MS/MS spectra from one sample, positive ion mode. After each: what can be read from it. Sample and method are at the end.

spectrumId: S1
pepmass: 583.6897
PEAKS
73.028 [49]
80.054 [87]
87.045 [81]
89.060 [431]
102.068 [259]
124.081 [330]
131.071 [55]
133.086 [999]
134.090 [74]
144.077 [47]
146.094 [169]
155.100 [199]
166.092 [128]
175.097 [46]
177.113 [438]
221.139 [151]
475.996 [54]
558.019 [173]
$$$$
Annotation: By mass alone: 89.060 C4H9O2+, 87.045 C4H7O2+. No formula scored well. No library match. tR 265 s.

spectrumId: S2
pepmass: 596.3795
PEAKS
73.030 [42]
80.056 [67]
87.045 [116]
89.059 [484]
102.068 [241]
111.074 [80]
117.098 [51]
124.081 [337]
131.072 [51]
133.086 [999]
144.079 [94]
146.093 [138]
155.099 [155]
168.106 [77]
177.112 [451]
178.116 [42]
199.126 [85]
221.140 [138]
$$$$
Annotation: By mass alone: 89.059 C4H9O2+, 87.045 C4H7O2+. No formula scored well. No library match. tR 266 s.

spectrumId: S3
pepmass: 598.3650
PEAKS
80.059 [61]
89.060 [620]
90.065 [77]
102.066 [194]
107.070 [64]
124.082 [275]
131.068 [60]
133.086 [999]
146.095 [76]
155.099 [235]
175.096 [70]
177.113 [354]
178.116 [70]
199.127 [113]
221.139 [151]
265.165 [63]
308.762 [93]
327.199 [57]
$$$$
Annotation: By mass alone: 107.070 C4H11O3+, 89.060 C4H9O2+. No formula scored well. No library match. tR 267 s.

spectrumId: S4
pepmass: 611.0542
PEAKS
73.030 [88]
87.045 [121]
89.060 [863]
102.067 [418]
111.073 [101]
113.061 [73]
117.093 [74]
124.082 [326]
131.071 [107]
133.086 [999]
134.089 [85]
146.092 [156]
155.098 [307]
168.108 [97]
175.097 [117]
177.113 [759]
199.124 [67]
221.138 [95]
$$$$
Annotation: By mass alone: 117.093 C6H13O2+, 113.061 C6H9O2+, 89.060 C4H9O2+, 87.045 C4H7O2+. No formula scored well. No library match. tR 268 s.

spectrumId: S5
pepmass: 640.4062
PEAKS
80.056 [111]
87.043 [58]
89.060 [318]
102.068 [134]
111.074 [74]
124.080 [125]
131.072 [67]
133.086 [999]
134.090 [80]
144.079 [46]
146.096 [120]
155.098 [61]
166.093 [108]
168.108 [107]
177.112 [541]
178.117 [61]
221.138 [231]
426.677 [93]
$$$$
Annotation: By mass alone: 89.060 C4H9O2+, 87.043 C4H7O2+. No formula scored well. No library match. tR 269 s.

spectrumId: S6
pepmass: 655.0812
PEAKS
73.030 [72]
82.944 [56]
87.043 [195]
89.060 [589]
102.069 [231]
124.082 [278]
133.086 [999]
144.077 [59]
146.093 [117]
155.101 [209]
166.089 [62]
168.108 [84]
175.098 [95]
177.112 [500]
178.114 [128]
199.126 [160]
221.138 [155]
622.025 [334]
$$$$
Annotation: By mass alone: 89.060 C4H9O2+, 87.043 C4H7O2+, 73.030 C3H5O2+. No formula scored well. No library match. tR 271 s.

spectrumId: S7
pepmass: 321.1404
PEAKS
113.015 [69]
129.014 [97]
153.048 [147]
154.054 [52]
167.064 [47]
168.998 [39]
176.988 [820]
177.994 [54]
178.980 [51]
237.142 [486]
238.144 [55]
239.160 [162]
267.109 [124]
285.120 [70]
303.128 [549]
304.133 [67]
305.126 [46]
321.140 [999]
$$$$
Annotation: Precursor loses 3 H2O to 267.109. Tentative formulas, best first: C13H26N2O3PS+ (score 0.38, explains 89%). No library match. tR 280 s.

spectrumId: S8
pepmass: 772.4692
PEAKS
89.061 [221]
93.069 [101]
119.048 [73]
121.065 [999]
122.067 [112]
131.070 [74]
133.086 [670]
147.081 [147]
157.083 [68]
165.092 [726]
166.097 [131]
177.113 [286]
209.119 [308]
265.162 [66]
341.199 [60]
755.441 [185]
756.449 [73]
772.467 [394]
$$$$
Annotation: Likely OCCOCCOCCOCCOCCOCCOCCOCCOCCOCCOCCOCCOCCOCCOCCOc1ccccc1 (C36H66O16, [M+NH4]+). Likely class: Phenol ethers. Estimated probability 0.73. tR 284 s.
Peaks:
  89.061 = C4H9O2+
  93.069 = C7H9+
  119.048 = C8H7O+
  121.065 = C8H9O+
  209.119 = C12H17O3+
  265.162 = C19H21O+
  341.199 = C18H29O6+
  755.441 = C36H67O16+
  772.467 = C36H70NO16+ (precursor)
Ranked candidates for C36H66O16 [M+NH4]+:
  OCCOCCOCCOCCOCCOCCOCCOCCOCCOCCOCCOCCOCCOCCOCCOc1ccccc1 (0.73)
  other (0.27)

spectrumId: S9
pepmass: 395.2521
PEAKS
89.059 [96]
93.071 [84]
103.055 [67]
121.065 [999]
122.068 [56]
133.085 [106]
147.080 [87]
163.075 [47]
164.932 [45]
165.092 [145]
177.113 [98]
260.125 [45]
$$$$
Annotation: By mass alone: 103.055 C8H7+, 93.071 C7H9+, 89.059 C4H9O2+. No formula scored well. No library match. tR 284 s.

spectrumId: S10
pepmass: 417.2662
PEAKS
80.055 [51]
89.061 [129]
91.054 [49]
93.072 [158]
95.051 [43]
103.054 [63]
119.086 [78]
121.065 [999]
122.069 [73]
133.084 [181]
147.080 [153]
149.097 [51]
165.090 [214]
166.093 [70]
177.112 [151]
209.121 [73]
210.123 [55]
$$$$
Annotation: Tentative composition C25H37O5+. Estimated probability 0.54. tR 285 s.
Peaks:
  91.054 = C7H7+
  103.054 = C8H7+
  119.086 = C9H11+
  121.065 = C8H9O+
  149.097 = C10H13O+

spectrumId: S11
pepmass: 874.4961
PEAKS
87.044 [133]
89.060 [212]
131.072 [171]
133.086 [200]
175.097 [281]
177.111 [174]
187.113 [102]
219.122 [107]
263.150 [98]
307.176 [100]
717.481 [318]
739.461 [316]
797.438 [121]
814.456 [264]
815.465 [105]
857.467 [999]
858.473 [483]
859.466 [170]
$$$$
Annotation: Precursor loses NH3 to 857.467. By mass alone: 89.060 C4H9O2+, 87.044 C4H7O2+. No formula scored well. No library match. tR 289 s.

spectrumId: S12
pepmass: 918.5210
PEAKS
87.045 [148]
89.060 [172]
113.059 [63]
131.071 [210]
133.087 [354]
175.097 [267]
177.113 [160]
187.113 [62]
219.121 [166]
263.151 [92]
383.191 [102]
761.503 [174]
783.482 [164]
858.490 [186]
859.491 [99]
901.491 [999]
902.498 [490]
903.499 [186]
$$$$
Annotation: Precursor loses NH3 to 901.491. By mass alone: 89.060 C4H9O2+, 87.045 C4H7O2+. No formula scored well. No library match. tR 290 s.

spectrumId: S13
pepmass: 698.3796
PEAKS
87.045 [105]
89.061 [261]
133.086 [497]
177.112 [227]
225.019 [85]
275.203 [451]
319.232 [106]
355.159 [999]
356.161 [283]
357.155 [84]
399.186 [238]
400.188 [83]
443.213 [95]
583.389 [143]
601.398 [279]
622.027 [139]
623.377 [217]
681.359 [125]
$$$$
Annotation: Precursor loses NH3 to 681.359. By mass alone: 89.061 C4H9O2+, 87.045 C4H7O2+. No formula scored well. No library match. tR 295 s.

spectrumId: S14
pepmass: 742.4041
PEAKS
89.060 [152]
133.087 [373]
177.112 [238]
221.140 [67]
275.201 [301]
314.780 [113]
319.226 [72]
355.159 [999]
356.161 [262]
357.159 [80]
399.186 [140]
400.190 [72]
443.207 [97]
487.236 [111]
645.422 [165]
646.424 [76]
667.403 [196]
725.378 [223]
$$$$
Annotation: Precursor loses NH3 to 725.378. By mass alone: 89.060 C4H9O2+. No formula scored well. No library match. tR 297 s.

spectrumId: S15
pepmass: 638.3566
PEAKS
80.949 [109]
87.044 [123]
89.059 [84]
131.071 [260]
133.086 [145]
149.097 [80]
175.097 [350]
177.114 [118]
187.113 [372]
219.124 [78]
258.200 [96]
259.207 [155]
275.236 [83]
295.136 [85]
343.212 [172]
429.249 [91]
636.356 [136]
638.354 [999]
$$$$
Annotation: By mass alone: 149.097 C10H13O+, 89.059 C4H9O2+, 87.044 C4H7O2+. Tentative formulas, best first: C33H52NO11+ (score 0.11, explains 87%). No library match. tR 297 s.

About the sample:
Mass spectrometer: maXis
Sample: method: C18 RP-UHPLC, Bruker maXis Impact; run type: blank
Data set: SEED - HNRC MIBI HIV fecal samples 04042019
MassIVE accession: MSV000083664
